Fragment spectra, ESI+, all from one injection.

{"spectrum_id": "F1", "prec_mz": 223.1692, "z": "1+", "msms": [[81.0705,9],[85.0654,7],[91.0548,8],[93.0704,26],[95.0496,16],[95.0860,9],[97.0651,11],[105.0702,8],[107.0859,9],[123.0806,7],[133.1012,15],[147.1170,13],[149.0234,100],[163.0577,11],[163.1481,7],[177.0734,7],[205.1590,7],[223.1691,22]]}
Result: Ion formula C14H23O2+; adduct and structure open. Much of the strong signal is not assigned to this ion. tR 8.0 min.

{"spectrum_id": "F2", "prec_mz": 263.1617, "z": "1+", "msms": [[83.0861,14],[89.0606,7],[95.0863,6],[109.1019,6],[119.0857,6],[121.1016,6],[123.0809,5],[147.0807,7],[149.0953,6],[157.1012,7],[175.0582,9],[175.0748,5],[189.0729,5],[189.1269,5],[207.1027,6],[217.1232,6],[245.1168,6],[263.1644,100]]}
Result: Fragments with one fitting formula: 123.0809 C8H11O+, 121.1016 C9H13+, 109.1019 C8H13+, 83.0861 C6H11+. Formula: undetermined. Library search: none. tR 9.5 min.

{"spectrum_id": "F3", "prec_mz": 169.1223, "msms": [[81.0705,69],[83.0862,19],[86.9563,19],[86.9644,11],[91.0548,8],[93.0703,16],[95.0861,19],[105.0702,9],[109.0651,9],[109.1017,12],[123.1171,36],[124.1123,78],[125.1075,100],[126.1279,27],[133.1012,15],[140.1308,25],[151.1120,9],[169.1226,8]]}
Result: Likely formula C10H16O2 ([M+H]+, ion C10H17O2+). Much of the strong signal is not assigned to this ion. tR 8.4 min.

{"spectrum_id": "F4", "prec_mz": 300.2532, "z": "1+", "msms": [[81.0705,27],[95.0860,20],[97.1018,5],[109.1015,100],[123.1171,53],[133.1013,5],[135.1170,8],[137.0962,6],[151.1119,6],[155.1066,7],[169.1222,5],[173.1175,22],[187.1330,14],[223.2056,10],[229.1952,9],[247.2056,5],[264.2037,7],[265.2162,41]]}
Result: Likely formula C17H30O3 ([M+NH4]+, ion C17H34NO3+). tR 9.5 min.
Fragment ions: m/z 81.0705 C6H9+; m/z 95.0860 C7H11+; m/z 97.1018 C7H13+; m/z 109.1015 C8H13+; m/z 123.1171 C9H15+; m/z 133.1013 C10H13+; m/z 135.1170 C10H15+; m/z 137.0962 C9H13O+; m/z 151.1119 C10H15O+; m/z 155.1066 C9H15O2+; m/z 169.1222 C10H17O2+; m/z 173.1175 C9H17O3+; m/z 187.1330 C10H19O3+; m/z 223.2056 C15H27O+; m/z 229.1952 C17H25+; m/z 247.2056 C17H27O+; m/z 265.2162 C17H29O2+

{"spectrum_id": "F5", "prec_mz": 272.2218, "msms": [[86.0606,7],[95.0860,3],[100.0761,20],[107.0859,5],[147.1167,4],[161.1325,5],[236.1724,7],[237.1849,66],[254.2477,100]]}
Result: Best ion formula, uncertain: C15H30NO3+. tR 9.0 min.

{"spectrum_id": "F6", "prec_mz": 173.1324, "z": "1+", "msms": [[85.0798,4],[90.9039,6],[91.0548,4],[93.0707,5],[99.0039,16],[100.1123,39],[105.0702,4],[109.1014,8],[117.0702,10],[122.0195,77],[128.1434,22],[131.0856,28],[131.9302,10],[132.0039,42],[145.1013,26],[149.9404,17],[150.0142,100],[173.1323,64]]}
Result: Ion formula C13H17+; adduct and structure open. Much of the strong signal is not assigned to this ion. tR 8.2 min.

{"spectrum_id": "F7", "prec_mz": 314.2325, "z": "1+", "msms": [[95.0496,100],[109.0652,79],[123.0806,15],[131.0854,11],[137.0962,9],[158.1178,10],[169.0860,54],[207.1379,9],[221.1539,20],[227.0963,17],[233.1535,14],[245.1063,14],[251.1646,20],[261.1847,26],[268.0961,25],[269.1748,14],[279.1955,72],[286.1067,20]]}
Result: Likely formula C17H28O4 ([M+NH4]+, ion C17H32NO4+). tR 8.1 min.
Fragment ions: m/z 95.0496 C6H7O+; m/z 109.0652 C7H9O+; m/z 123.0806 C8H11O+; m/z 131.0854 C10H11+; m/z 137.0962 C9H13O+; m/z 158.1178 C8H16NO2+; m/z 169.0860 C9H13O3+; m/z 221.1539 C14H21O2+; m/z 233.1535 C15H21O2+; m/z 251.1646 C15H23O3+; m/z 269.1748 C15H25O4+; m/z 279.1955 C17H27O3+

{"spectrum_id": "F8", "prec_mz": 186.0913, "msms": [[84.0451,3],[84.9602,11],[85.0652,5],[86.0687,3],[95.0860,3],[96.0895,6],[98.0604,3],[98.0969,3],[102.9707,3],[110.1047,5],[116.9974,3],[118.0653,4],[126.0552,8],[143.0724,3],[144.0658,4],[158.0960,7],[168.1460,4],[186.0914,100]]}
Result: Best ion formula, uncertain: C12H12NO+. The call may need more than this one scan. tR 8.0 min.

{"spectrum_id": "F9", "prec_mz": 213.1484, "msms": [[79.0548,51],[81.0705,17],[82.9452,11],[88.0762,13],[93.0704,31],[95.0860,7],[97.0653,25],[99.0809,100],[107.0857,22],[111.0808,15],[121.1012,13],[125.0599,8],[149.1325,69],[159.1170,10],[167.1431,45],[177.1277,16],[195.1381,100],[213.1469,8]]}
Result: Likely formula C12H20O3 ([M+H]+, ion C12H21O3+). tR 8.3 min.
Fragment ions: m/z 79.0548 C6H7+; m/z 81.0705 C6H9+; m/z 93.0704 C7H9+; m/z 95.0860 C7H11+; m/z 97.0653 C6H9O+; m/z 99.0809 C6H11O+; m/z 107.0857 C8H11+; m/z 111.0808 C7H11O+; m/z 121.1012 C9H13+; m/z 125.0599 C7H9O2+; m/z 149.1325 C11H17+; m/z 159.1170 C12H15+; m/z 167.1431 C11H19O+; m/z 177.1277 C12H17O+; m/z 195.1381 C12H19O2+; m/z 213.1469 C12H21O3+ (precursor)

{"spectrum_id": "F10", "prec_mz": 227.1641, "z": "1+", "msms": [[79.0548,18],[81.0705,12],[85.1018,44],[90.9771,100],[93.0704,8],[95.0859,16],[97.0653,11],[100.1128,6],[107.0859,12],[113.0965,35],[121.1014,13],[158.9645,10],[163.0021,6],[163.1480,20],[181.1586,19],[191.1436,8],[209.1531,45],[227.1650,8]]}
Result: Likely formula C13H22O3 ([M+H]+, ion C13H23O3+). tR 9.3 min.
Fragment ions: m/z 79.0548 C6H7+; m/z 81.0705 C6H9+; m/z 85.1018 C6H13+; m/z 93.0704 C7H9+; m/z 95.0859 C7H11+; m/z 97.0653 C6H9O+; m/z 107.0859 C8H11+; m/z 113.0965 C7H13O+; m/z 121.1014 C9H13+; m/z 163.1480 C12H19+; m/z 181.1586 C12H21O+; m/z 191.1436 C13H19O+; m/z 227.1650 C13H23O3+ (precursor)

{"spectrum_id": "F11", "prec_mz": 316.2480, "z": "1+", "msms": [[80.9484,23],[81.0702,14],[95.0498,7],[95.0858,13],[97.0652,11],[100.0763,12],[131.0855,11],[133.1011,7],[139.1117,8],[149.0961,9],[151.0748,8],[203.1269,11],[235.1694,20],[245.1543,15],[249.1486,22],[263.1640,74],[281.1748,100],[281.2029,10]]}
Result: Fragments with one fitting formula: 139.1117 C9H15O+, 100.0763 C5H10NO+, 97.0652 C6H9O+, 95.0858 C7H11+, 95.0498 C6H7O+, 81.0702 C6H9+. Formula: undetermined. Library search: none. tR 7.6 min.

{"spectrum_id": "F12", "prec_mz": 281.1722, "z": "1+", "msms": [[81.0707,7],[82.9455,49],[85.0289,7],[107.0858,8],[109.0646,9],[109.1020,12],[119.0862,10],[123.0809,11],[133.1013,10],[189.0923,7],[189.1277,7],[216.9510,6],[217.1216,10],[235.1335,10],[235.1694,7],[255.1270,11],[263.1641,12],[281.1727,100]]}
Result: Fragments with one fitting formula: 85.0289 C4H5O2+. Formula: undetermined. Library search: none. tR 7.8 min.

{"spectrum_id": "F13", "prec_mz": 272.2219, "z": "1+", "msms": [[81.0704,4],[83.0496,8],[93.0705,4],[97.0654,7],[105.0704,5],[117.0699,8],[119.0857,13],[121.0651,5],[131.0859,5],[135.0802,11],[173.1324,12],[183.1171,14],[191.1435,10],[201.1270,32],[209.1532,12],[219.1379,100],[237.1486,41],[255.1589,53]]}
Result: Likely formula C15H26O3 ([M+NH4]+, ion C15H30NO3+). Much of the strong signal is not assigned to this ion. tR 7.7 min.

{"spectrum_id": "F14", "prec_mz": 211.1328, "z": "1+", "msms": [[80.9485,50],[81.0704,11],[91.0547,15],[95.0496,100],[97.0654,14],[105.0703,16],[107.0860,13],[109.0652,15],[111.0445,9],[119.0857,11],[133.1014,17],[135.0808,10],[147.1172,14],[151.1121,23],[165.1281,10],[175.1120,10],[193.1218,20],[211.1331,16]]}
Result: Likely formula C12H18O3 ([M+H]+, ion C12H19O3+). tR 7.6 min.
Fragment ions: m/z 81.0704 C6H9+; m/z 91.0547 C7H7+; m/z 95.0496 C6H7O+; m/z 97.0654 C6H9O+; m/z 105.0703 C8H9+; m/z 107.0860 C8H11+; m/z 109.0652 C7H9O+; m/z 111.0445 C6H7O2+; m/z 119.0857 C9H11+; m/z 133.1014 C10H13+; m/z 135.0808 C9H11O+; m/z 147.1172 C11H15+; m/z 151.1121 C10H15O+; m/z 165.1281 C11H17O+; m/z 175.1120 C12H15O+; m/z 211.1331 C12H19O3+ (precursor)

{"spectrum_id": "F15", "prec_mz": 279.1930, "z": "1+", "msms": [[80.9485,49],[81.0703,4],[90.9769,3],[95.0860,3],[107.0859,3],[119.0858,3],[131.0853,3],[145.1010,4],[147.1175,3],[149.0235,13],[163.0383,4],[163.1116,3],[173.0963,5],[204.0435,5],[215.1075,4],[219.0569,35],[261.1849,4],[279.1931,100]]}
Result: Fragments with one fitting formula: 95.0860 C7H11+, 81.0703 C6H9+. Formula: undetermined. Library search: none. tR 9.0 min.

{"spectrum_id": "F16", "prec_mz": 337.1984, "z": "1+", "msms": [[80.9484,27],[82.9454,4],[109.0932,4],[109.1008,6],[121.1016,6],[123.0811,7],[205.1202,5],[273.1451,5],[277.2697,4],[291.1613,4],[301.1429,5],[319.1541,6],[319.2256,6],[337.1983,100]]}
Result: Ion formula C17H30NaO5+; adduct and structure open. This ion alone may not settle the call. tR 9.4 min.

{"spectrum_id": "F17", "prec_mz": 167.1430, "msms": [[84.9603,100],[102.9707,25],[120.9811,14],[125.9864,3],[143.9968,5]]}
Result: Ion formula C11H19O+; adduct and structure open. A better scan would help confirm this. Much of the strong signal is not assigned to this ion. tR 7.7 min.

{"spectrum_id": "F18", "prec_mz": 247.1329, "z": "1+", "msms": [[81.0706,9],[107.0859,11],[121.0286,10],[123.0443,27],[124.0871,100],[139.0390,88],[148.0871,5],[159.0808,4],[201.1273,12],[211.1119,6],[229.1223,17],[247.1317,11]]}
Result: Ion formula C15H19O3+; adduct and structure open. tR 9.5 min.
Fragment ions: m/z 81.0706 C6H9+; m/z 107.0859 C8H11+; m/z 121.0286 C7H5O2+; m/z 123.0443 C7H7O2+; m/z 139.0390 C7H7O3+; m/z 159.0808 C11H11O+; m/z 201.1273 C14H17O+; m/z 211.1119 C15H15O+; m/z 229.1223 C15H17O2+; m/z 247.1317 C15H19O3+ (precursor)

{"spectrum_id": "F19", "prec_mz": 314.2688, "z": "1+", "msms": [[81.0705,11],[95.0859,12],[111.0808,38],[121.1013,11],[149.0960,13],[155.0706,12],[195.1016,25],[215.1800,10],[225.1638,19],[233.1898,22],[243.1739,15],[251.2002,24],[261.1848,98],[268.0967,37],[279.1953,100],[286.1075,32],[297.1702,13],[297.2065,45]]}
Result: Best ion formula, uncertain: C18H36NO3+. Much of the strong signal is not assigned to this ion. tR 9.6 min.

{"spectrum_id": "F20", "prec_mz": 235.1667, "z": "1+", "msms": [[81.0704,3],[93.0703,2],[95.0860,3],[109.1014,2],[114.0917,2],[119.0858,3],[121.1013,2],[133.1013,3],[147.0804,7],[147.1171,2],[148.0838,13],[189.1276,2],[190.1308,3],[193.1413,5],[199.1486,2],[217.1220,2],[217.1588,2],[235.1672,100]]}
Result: Ion formula C13H24NaO2+; adduct and structure open. This ion alone may not settle the call. tR 9.6 min.

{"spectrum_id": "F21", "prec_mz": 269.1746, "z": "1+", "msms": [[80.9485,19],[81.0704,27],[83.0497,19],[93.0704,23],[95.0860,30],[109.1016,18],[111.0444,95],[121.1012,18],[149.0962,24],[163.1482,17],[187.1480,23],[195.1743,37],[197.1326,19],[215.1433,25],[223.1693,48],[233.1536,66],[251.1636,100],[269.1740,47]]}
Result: Ion formula C15H25O4+; adduct and structure open. tR 8.1 min.
Fragment ions: m/z 81.0704 C6H9+; m/z 83.0497 C5H7O+; m/z 93.0704 C7H9+; m/z 95.0860 C7H11+; m/z 109.1016 C8H13+; m/z 111.0444 C6H7O2+; m/z 121.1012 C9H13+; m/z 149.0962 C10H13O+; m/z 163.1482 C12H19+; m/z 187.1480 C14H19+; m/z 195.1743 C13H23O+; m/z 197.1326 C15H17+; m/z 215.1433 C15H19O+; m/z 223.1693 C14H23O2+; m/z 233.1536 C15H21O2+; m/z 269.1740 C15H25O4+ (precursor)

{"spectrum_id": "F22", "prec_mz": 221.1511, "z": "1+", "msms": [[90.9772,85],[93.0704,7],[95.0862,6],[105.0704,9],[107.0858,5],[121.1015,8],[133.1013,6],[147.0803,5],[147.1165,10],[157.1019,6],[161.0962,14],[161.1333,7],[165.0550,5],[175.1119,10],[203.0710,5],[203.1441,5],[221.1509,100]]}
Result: Best ion formula, uncertain: C12H22NaO2+. A better scan would help confirm this. tR 9.0 min.

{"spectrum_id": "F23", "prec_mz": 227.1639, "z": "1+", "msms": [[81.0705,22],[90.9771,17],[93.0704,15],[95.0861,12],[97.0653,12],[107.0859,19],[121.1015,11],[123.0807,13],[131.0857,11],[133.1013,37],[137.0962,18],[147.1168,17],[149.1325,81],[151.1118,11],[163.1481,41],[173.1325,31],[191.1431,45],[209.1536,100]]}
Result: Likely formula C13H22O3 ([M+H]+, ion C13H23O3+). tR 7.6 min.
Candidates for C13H22O3 [M+H]+, with the chance of each: 0.10 tridecane-2,7,12-trione, CC(=O)CCCCC(=O)CCCCC(C)=O; 0.90 other
Fragment ions: m/z 81.0705 C6H9+; m/z 93.0704 C7H9+; m/z 95.0861 C7H11+; m/z 97.0653 C6H9O+; m/z 107.0859 C8H11+; m/z 121.1015 C9H13+; m/z 123.0807 C8H11O+; m/z 131.0857 C10H11+; m/z 133.1013 C10H13+; m/z 137.0962 C9H13O+; m/z 147.1168 C11H15+; m/z 149.1325 C11H17+; m/z 151.1118 C10H15O+; m/z 163.1481 C12H19+; m/z 173.1325 C13H17+; m/z 191.1431 C13H19O+; m/z 209.1536 C13H21O2+

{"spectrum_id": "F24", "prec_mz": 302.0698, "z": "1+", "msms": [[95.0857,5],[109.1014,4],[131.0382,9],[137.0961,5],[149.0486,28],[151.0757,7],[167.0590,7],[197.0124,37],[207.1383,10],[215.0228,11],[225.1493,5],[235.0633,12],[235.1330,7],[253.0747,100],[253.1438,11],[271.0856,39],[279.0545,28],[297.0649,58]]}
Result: Reads as calcium adduct ion (CaC14H16NO4+). tR 7.9 min.

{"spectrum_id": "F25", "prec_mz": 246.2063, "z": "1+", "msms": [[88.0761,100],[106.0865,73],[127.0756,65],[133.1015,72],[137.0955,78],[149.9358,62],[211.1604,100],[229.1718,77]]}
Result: Best ion formula, uncertain: C13H28NO3+. tR 8.4 min.

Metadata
Mass spectrometer: Q Exactive
Sample metadata: run type: blank
Dataset: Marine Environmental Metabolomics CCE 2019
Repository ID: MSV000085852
